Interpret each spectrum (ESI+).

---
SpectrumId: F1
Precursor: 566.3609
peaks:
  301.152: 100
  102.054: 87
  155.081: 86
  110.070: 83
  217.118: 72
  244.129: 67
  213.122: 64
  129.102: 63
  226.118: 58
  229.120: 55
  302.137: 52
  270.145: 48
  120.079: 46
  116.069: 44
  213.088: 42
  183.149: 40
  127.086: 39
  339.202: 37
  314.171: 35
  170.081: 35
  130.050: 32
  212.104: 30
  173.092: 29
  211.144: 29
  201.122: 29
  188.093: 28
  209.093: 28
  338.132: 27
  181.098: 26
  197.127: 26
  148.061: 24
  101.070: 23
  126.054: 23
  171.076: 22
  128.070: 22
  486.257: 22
Small ions: 116.069 C5H10NO2+, 102.054 C4H8NO2+, 101.070 C4H9N2O+. No formula scored well. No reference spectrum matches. Retention time: 4.0 min.

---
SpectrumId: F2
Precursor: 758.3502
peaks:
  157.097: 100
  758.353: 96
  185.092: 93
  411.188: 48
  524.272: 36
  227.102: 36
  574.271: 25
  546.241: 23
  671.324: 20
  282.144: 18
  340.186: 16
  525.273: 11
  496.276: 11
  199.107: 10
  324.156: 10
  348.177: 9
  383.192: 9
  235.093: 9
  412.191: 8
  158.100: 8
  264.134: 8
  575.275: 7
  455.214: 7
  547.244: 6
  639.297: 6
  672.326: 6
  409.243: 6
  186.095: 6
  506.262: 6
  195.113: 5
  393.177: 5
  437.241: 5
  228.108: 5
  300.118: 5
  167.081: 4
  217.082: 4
Ion formula probably C32H52N7O14+. Estimated probability 0.68. Retention time: 3.9 min.
Peak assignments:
758.353 precursor
671.324 C29H47N6O12+
639.297 C28H43N6O11+
199.107 C9H15N2O3+
195.113 C10H15N2O2+
185.092 C8H13N2O3+
167.081 C8H11N2O2+
157.097 C7H13N2O2+

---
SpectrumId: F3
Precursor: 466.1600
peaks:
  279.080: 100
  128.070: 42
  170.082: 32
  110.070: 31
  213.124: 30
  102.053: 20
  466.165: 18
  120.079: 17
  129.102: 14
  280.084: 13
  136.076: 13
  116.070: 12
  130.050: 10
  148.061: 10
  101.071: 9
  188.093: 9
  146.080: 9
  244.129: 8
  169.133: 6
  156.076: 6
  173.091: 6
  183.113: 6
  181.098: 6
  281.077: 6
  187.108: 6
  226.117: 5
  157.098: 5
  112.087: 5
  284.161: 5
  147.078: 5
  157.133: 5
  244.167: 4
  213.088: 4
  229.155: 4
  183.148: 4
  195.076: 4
Small ions: 146.080 C6H12NO3+, 116.070 C5H10NO2+, 102.053 C4H8NO2+, 101.071 C4H9N2O+. No formula scored well. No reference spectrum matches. Retention time: 3.8 min.

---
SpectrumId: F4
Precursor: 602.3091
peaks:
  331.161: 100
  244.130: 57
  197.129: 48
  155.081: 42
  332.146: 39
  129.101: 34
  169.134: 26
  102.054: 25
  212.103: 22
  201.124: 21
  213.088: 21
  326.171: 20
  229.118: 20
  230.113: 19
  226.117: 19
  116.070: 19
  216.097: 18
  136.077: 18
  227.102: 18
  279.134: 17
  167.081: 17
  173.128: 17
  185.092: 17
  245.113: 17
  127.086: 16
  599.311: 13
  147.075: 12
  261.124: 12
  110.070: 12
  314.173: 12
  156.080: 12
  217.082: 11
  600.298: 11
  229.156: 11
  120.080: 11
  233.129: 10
Small ions: 116.070 C5H10NO2+, 102.054 C4H8NO2+. No formula scored well. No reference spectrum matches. Retention time: 3.9 min.

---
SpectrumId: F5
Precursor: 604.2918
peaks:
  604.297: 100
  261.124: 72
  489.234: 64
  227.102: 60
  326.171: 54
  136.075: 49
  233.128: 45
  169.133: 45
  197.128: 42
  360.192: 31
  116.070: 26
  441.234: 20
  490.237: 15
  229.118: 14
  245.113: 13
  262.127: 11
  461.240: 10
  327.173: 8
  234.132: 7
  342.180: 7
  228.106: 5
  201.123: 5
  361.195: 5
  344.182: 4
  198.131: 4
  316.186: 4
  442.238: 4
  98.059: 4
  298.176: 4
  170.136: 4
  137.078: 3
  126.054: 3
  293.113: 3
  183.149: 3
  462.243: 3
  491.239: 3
[M+H]+ of C29H41N5O9; probably beta-casochemotide-1, CC(C)C(NC(=O)C1CCCN1C(=O)C(N)Cc1ccc(O)cc1)C(=O)NC(CCC(=O)O)C(=O)N1CCCC1C(=O)O or a near isomer. Likely class: Polypeptides. Estimated probability 0.74. Retention time: 4.1 min.
Candidates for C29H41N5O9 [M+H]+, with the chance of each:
beta-casochemotide-1, CC(C)C(NC(=O)C1CCCN1C(=O)C(N)Cc1ccc(O)cc1)C(=O)NC(CCC(=O)O)C(=O)N1CCCC1C(=O)O (0.74)
something else (0.26)
Peak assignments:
604.297 precursor
489.234 C24H33N4O7+
342.180 C19H24N3O3+
229.118 C10H17N2O4+
227.102 C10H15N2O4+
201.123 C9H17N2O3+
197.128 C10H17N2O2+
183.149 C10H19N2O+
169.133 C9H17N2O+
136.075 C8H10NO+
126.054 C6H8NO2+
116.070 C5H10NO2+
98.059 C5H8NO+

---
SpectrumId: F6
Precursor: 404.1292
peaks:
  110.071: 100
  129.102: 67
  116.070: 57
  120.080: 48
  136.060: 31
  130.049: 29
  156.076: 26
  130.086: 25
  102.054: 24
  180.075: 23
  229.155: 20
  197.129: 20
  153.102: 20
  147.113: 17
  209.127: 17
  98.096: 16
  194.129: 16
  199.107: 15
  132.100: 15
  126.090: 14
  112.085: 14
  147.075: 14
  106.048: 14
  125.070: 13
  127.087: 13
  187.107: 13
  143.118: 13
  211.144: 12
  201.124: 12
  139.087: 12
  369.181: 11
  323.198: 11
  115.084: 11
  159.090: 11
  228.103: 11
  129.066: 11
Small ions: 139.087 C7H11N2O+, 116.070 C5H10NO2+, 115.084 C5H11N2O+, 106.048 C3H8NO3+, 102.054 C4H8NO2+, 98.096 C6H12N+. Formula candidates: C15H22N3O10+ 0.10. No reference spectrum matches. Retention time: 3.7 min.

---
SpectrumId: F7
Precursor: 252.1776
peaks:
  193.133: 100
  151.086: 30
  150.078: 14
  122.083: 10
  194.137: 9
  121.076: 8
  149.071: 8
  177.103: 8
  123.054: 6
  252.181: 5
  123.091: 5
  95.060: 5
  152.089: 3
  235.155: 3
Ion formula probably C12H22N5O+. A better scan would help confirm this. Estimated probability 0.50. Retention time: 3.7 min.
Candidates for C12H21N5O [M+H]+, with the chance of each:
CC(C)C1C(=O)C(CCCNC(=N)N)=NC=C1N (0.10)
CCC(C)c1ncc(CCCNC(=N)N)[nH]c1=O (in silico) (0.04)
Arglecin, CC(C)Cc1ncc(CCCNC(=N)N)[nH]c1=O (0.03)
something else (0.83)
Peak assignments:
252.181 precursor
193.133 C11H17N2O+
177.103 C10H13N2O+
151.086 C8H11N2O+
149.071 C8H9N2O+
123.091 C7H11N2+
123.054 C6H7N2O+
121.076 C7H9N2+
95.060 C5H7N2+

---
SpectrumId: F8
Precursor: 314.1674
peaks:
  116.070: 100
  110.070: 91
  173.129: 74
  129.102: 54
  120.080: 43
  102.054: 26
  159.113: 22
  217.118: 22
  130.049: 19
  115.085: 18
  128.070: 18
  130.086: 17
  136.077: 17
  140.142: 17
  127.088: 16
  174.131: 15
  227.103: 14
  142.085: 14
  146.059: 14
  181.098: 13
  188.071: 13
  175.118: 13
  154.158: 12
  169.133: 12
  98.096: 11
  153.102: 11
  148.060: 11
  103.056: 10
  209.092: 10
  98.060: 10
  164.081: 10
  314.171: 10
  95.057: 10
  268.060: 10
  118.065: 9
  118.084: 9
Small ions: 154.158 C10H20N+, 140.142 C9H18N+, 118.084 C5H12NO2+, 116.070 C5H10NO2+, 115.085 C5H11N2O+, 102.054 C4H8NO2+, 98.096 C6H12N+. Formula candidates: C14H24N3O5+ 0.09. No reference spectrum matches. Retention time: 3.8 min.

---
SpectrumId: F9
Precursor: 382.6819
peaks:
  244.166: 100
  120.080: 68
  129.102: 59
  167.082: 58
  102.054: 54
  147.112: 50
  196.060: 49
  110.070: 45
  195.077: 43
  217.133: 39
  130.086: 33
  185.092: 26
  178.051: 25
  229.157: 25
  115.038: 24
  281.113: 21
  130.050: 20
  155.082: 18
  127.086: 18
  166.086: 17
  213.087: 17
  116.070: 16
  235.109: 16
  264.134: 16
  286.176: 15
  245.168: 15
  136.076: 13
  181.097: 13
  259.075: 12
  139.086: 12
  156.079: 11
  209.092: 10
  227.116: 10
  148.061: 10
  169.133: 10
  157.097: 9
Small ions: 116.070 C5H10NO2+, 102.054 C4H8NO2+. No formula scored well. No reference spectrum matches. Retention time: 3.7 min.

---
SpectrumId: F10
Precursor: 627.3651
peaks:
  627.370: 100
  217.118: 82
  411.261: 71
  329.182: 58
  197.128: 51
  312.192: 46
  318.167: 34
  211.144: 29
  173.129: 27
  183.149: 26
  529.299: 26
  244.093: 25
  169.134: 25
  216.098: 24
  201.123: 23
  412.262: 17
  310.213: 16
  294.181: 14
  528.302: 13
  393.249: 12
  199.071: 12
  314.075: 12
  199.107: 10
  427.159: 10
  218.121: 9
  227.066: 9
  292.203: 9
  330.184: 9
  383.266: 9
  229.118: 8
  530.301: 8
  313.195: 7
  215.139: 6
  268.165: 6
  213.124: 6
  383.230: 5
[M+H]+ of C29H50N6O9; a weak lead is CCC(C)C(NC(=O)C1CCCN1C(=O)C(N)C(C)C)C(=O)NC(C(=O)N1CCCC1C(=O)NC(C(=O)O)C(C)O)C(C)O or something close to it. Likely class: Polypeptides. Estimated probability 0.52. Retention time: 4.1 min.
Candidates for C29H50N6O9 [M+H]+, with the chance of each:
CCC(C)C(NC(=O)C1CCCN1C(=O)C(N)C(C)C)C(=O)NC(C(=O)N1CCCC1C(=O)NC(C(=O)O)C(C)O)C(C)O (0.29)
CC(C)CC(NC(=O)C1CCCN1C(=O)C(N)C(C)C)C(=O)NC(C(=O)N1CCCC1C(=O)NC(C(=O)O)C(C)O)C(C)O (in silico) (0.05)
something else (0.66)
Peak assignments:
627.370 precursor
528.302 C24H42N5O8+
427.159 C16H23N6O8+
383.230 C18H31N4O5+
314.075 C15H12N3O5+
215.139 C10H19N2O3+
211.144 C11H19N2O2+
201.123 C9H17N2O3+
199.107 C9H15N2O3+
197.128 C10H17N2O2+
183.149 C10H19N2O+
173.129 C8H17N2O2+
169.134 C9H17N2O+

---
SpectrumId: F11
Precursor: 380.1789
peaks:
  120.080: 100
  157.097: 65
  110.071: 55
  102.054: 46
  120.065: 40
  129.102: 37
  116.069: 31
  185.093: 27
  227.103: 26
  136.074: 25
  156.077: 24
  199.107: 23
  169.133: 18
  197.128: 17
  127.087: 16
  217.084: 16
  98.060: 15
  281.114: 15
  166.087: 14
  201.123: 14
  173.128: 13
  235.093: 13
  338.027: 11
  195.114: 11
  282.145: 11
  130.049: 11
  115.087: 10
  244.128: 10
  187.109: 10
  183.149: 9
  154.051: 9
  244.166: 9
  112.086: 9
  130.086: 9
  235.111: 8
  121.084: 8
Ion formula probably C18H26N3O6+. Estimated probability 0.63. Retention time: 3.9 min.
Peak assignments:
282.145 C13H20N3O4+
244.128 C10H18N3O4+
235.111 C17H15O+
217.084 C13H13O3+
201.123 C9H17N2O3+
199.107 C9H15N2O3+
197.128 C10H17N2O2+
195.114 C15H15+
183.149 C10H19N2O+
173.128 C8H17N2O2+
169.133 C9H17N2O+
166.087 C9H12NO2+
157.097 C7H13N2O2+
154.051 C7H8NO3+
136.074 C8H10NO+
130.086 C6H12NO2+
130.049 C5H8NO3+
129.102 C6H13N2O+
127.087 C6H11N2O+
120.065 C4H10NO3+
116.069 C5H10NO2+
115.087 C5H11N2O+
112.086 C5H10N3+
110.071 C5H8N3+
102.054 C4H8NO2+
98.060 C5H8NO+

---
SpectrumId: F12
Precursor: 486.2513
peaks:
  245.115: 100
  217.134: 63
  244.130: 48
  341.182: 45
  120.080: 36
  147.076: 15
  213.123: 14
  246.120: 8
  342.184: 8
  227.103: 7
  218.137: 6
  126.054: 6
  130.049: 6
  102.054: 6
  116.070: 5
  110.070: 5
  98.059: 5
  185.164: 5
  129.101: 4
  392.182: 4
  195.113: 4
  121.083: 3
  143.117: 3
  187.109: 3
Small ions: 116.070 C5H10NO2+, 102.054 C4H8NO2+. No formula scored well. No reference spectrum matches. Retention time: 3.9 min.

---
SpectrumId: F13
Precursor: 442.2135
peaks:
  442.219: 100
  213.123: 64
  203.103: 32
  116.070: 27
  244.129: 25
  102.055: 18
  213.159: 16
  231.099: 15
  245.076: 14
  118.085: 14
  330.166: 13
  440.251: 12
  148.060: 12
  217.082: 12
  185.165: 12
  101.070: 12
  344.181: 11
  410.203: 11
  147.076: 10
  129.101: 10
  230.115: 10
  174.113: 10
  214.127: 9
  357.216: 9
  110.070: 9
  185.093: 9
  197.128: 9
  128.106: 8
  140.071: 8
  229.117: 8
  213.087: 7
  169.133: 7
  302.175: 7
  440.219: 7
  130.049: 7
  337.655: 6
Small ions: 118.085 C5H12NO2+, 116.070 C5H10NO2+, 102.055 C4H8NO2+, 101.070 C4H9N2O+. No formula scored well. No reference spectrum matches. Retention time: 3.9 min.

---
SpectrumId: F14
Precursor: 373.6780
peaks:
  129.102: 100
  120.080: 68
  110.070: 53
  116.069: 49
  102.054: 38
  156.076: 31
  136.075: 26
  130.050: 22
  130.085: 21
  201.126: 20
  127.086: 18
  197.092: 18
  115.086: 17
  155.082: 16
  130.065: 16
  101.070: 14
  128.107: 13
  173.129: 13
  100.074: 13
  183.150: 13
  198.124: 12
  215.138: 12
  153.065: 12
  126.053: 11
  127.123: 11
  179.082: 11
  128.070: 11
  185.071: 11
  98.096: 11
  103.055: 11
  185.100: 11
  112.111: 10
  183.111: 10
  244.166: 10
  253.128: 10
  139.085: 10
Small ions: 127.123 C7H15N2+, 116.069 C5H10NO2+, 115.086 C5H11N2O+, 112.111 C7H14N+, 102.054 C4H8NO2+, 101.070 C4H9N2O+, 98.096 C6H12N+. No formula scored well. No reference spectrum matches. Retention time: 3.8 min.

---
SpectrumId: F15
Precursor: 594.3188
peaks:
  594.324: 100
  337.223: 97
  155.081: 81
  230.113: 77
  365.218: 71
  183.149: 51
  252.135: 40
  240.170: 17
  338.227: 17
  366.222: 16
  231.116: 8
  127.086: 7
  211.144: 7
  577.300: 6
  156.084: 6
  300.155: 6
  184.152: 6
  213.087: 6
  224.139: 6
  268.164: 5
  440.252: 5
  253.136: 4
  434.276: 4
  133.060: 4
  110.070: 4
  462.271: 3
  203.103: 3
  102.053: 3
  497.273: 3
[M+H]+ of C27H43N7O8; a weak lead is CCC(C)C(NC(=O)C1CCCN1C(=O)CNC(=O)C1CCCN1)C(=O)N1CCCC1C(=O)NC(CC(N)=O)C(=O)O or something close to it. Estimated probability 0.68. Retention time: 4.1 min.
Candidates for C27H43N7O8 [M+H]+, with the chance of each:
CCC(C)C(NC(=O)C1CCCN1C(=O)CNC(=O)C1CCCN1)C(=O)N1CCCC1C(=O)NC(CC(N)=O)C(=O)O (0.68)
CC(C)CC(NC(=O)C1CCCN1C(=O)CNC(=O)C1CCCN1)C(=O)N1CCCC1C(=O)NC(CC(N)=O)C(=O)O (in silico) (0.04)
something else (0.28)
Peak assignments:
594.324 precursor
577.300 C27H41N6O8+
268.164 C13H22N3O3+
240.170 C12H22N3O2+
211.144 C11H19N2O2+
183.149 C10H19N2O+
155.081 C7H11N2O2+
127.086 C6H11N2O+

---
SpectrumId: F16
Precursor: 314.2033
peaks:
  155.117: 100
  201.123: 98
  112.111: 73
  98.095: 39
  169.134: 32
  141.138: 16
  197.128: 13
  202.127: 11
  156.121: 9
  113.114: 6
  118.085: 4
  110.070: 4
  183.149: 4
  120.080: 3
Ion C15H28N3O4+, likely [M+H]+ of C15H27N3O4; structure open. Likely class: Carboxylic acids and derivatives. Estimated probability 0.72. Retention time: 4.0 min.
Peak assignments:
201.123 C9H17N2O3+
197.128 C10H17N2O2+
169.134 C9H17N2O+
155.117 C8H15N2O+
141.138 C8H17N2+
118.085 C5H12NO2+
112.111 C7H14N+
98.095 C6H12N+

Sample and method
Organism: Photorhabdus or Xenorhabdus
Mass spectrometer: impact
Preparation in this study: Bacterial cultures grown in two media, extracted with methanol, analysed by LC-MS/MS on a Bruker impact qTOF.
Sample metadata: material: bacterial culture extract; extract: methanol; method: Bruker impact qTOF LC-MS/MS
Title: PhotoXeno Thai screen
Keywords: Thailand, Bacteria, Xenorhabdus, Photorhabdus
